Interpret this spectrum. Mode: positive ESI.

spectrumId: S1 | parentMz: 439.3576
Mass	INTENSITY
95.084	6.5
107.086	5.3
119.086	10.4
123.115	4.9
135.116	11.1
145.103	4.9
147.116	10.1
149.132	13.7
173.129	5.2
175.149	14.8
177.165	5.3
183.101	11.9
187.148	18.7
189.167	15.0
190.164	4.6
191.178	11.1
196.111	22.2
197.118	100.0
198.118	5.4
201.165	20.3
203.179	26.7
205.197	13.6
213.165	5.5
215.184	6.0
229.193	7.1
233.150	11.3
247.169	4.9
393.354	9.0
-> Ion formula probably C30H47O2+. Much of the strong signal is not assigned to this ion. It comes off at 366 s.

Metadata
Source: Mus musculus
Mass spectrometer: impact
Study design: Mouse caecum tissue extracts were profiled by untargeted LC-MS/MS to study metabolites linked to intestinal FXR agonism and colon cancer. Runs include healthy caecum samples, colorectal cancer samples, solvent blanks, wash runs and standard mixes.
Health: healthy
Extract: methanol-water (1:1)
Method: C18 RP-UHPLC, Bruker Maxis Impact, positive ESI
Material: caecum tissue
Data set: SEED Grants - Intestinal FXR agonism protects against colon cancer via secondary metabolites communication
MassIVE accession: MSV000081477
